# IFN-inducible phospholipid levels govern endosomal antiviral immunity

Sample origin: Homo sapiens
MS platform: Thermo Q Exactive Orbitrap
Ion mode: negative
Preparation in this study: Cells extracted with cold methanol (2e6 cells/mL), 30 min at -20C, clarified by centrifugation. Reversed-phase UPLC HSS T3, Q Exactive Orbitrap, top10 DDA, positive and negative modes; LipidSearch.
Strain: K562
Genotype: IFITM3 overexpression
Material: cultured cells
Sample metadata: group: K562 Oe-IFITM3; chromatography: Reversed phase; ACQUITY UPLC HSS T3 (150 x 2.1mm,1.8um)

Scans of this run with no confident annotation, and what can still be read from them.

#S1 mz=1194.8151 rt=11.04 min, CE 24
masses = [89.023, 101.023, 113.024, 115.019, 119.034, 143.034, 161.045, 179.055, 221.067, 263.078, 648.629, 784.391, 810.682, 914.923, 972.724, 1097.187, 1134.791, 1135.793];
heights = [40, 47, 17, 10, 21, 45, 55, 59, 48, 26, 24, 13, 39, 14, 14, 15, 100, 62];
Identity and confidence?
Tentative composition C62H116NO20-. A better scan would help confirm this.
Ranked candidates for C60H113NO18 [M+CH3COO]-: CCCCCCCCCCCCCC=CC(O)C(COC1OC(COC2OC(CO)C(OC3OC(CO)C(O)C(O)C3O)C(O)C2O)C(O)C(O)C1O)NC(=O)CCCCCCCCCCCCCCCCCCCCCCC: 0.17; CCCCCCCCCCCCCC=CC(O)C(COC1OC(CO)C(O)C(OC2OC(CO)C(O)C(O)C2O)C1OC1OC(CO)C(O)C(O)C1O)NC(=O)CCCCCCCCCCCCCCCCCCCCCCC: 0.10; iGb3Cer d18:1/24:0, CCCCCCCCCCCCCC=CC(O)C(COC1OC(CO)C(OC2OC(CO)C(O)C(OC3OC(CO)C(O)C(O)C3O)C2O)C(O)C1O)NC(=O)CCCCCCCCCCCCCCCCCCCCCCC: 0.08; CCCCCCCCCCCCCC=CC(O)C(COC1OC(CO)C(OC2OC(CO)C(OC3OC(CO)C(O)C(O)C3O)C(O)C2O)C(O)C1O)NC(=O)CCCCCCCCCCCCCCCCCCCCCCC: 0.06; iGb3Cer d18:0/24:1, CCCCCCCCC=CCCCCCCCCCCCCCC(=O)NC(COC1OC(CO)C(OC2OC(CO)C(O)C(OC3OC(CO)C(O)C(O)C3O)C2O)C(O)C1O)C(O)CCCCCCCCCCCCCCC: 0.06; something else: 0.53
Peak assignments: 1134.791 = C60H112NO18- loss of C2H4O2; 972.724 = C50H102NO16-; 810.682 = C48H92NO8-; 263.078 = C10H15O8-; 221.067 = C8H13O7-; 179.055 = C6H11O6-; 161.045 = C6H9O5-; 143.034 = C6H7O4-; 119.034 = C4H7O4-; 113.024 = C5H5O3-; 101.023 = C4H5O3-; 89.023 = C3H5O3-

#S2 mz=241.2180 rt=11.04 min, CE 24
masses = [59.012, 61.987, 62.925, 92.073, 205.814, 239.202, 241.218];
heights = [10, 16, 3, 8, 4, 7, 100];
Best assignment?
Tentative composition C15H29O2-. A better scan would help confirm this.

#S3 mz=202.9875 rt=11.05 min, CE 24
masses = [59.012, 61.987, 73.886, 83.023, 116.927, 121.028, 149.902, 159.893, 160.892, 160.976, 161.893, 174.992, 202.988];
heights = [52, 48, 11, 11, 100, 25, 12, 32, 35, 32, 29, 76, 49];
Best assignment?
Likely inorganic or metal-containing ion. A better scan would help confirm this.

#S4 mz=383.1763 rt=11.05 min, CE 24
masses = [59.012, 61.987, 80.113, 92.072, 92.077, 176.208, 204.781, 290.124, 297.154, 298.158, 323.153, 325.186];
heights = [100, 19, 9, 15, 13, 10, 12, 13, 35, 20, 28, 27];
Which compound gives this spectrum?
Precursor loses C2H4O2 to 323.153. Formula candidates: C17H27N4O4S-, score 0.21.

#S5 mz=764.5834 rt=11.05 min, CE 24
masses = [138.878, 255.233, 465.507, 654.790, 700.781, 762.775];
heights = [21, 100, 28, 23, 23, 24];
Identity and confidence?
Tentatively the lipid PC O-32:0 (C40H82NO7P, [M+HCOO]-).
Peak assignments: 465.507 = C32H65O-; 255.233 = C16H31O2-

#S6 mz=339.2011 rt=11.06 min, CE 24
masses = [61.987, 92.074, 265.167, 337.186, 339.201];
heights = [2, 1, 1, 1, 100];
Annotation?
Tentative composition C19H31O3S-. A better scan would help confirm this.

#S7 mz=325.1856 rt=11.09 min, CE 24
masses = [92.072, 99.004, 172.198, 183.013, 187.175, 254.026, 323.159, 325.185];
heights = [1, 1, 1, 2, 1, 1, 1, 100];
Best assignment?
Composition C18H29O3S-; not identified further. A better scan would help confirm this.

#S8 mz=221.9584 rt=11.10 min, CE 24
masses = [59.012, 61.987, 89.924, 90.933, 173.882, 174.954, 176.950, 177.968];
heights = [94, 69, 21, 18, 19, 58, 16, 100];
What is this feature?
Likely inorganic or metal-containing ion.

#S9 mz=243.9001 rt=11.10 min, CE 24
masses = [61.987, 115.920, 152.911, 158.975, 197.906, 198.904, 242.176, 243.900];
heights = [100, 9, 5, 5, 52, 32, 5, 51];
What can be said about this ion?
Likely inorganic or metal-containing ion.

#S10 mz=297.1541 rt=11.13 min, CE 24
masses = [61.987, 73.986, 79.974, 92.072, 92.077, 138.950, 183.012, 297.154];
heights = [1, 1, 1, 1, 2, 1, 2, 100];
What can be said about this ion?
Composition C16H25O3S-; not identified further. A better scan would help confirm this.

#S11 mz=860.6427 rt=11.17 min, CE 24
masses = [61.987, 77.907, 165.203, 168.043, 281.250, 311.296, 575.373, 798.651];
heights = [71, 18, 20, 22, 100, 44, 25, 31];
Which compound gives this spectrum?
Tentative composition C47H91NO10P-.
Peak assignments: 575.373 = C30H56O8P-; 311.296 = C20H39O2-; 281.250 = C18H33O2-; 168.043 = C4H11NO4P-

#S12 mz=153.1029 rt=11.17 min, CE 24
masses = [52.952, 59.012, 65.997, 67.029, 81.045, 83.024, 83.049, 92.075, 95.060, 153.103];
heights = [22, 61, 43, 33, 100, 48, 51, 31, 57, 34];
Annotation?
Not annotated.

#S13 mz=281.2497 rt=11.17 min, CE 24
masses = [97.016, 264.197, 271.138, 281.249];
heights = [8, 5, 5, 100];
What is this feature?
Tentative composition C18H33O2-. A better scan would help confirm this.

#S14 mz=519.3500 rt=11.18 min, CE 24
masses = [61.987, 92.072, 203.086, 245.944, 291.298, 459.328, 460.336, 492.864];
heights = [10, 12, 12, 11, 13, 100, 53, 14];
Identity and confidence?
Precursor loses C2H4O2 to 459.328.

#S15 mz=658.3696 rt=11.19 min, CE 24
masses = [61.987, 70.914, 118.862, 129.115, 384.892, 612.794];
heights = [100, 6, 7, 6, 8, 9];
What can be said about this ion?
Formula candidates: C29H56NO15-, score 0.11.

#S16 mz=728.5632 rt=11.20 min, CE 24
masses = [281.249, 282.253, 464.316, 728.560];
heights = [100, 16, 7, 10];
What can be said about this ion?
Tentative composition C41H79NO7P-. Class: Glycerophospholipids.
Peak assignments: 728.560 = C41H79NO7P- precursor; 464.316 = C23H47NO6P-; 281.249 = C18H33O2-

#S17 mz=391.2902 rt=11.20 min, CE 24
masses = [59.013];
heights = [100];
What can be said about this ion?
Formula candidates: C21H43O4S-, score 0.24.

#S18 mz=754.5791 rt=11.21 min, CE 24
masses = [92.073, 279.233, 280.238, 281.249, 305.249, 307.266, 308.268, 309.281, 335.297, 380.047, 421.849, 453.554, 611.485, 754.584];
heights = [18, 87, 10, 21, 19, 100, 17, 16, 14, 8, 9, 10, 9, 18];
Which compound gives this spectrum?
Tentative composition C43H81NO7P-.
Peak assignments: 754.584 = C43H81NO7P- precursor; 335.297 = C22H39O2-; 309.281 = C20H37O2-; 307.266 = C20H35O2-; 305.249 = C20H33O2-; 281.249 = C18H33O2-; 279.233 = C18H31O2-; 92.073 = C3H10NO2-

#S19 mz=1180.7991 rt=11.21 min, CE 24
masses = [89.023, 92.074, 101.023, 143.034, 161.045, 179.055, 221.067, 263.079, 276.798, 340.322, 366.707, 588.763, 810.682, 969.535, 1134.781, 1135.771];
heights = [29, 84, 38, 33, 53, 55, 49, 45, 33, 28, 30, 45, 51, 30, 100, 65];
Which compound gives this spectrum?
Tentative composition C61H114NO20-.
Peak assignments: 1135.771 = C60H111O19- loss of CH3NO; 1134.781 = C60H112NO18- loss of CH2O2; 810.682 = C48H92NO8-; 340.322 = C21H42NO2-; 263.079 = C10H15O8-; 221.067 = C8H13O7-; 179.055 = C6H11O6-; 161.045 = C6H9O5-; 143.034 = C6H7O4-; 101.023 = C4H5O3-

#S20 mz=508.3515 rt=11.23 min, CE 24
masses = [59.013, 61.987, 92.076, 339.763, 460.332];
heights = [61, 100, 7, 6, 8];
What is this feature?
Formula candidates: C29H51NO4P-, score 0.60; C25H50NO9-, score 0.40.

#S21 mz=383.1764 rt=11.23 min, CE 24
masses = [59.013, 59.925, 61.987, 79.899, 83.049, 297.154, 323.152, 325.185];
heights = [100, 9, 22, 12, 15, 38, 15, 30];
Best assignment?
Formula candidates: C22H24FN2O3-, score 0.17.

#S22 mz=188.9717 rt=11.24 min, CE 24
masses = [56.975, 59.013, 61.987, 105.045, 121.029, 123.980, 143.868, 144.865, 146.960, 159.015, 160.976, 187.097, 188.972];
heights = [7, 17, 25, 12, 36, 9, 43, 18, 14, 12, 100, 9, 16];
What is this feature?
Precursor loses CO to 160.976, C2H2O to 146.960.

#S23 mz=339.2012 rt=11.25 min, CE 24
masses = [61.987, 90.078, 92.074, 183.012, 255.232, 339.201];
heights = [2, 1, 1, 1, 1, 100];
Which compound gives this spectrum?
Tentative composition C19H31O3S-.

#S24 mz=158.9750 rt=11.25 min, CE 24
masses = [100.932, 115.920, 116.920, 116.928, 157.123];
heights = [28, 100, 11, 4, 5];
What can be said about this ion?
Likely inorganic or metal-containing ion.

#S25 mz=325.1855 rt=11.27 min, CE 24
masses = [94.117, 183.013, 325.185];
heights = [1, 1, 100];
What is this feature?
Ion C18H29O3S-, likely [M-H]- of C18H30O3S; structure open. A better scan would help confirm this.
Ranked candidates for C18H30O3S [M-H]-: Dodecylbenzenesulfonic acid, CCCCCCCCCCCCc1ccc(S(=O)(=O)O)cc1: 0.21; 4-dodecan-3-ylbenzenesulfonic acid, CCCCCCCCCC(CC)c1ccc(S(=O)(=O)O)cc1: 0.11; 2-dodecylbenzenesulfonic acid, CCCCCCCCCCCCc1ccccc1S(=O)(=O)O: 0.09; 3-dodecylbenzenesulfonic acid, CCCCCCCCCCCCc1cccc(S(=O)(=O)O)c1: 0.08; 4-dodecan-2-ylbenzenesulfonic acid, CCCCCCCCCCC(C)c1ccc(S(=O)(=O)O)cc1: 0.06; something else: 0.45
Peak assignments: 325.185 = C18H29O3S- precursor; 183.013 = C8H7O3S- loss of C10H22
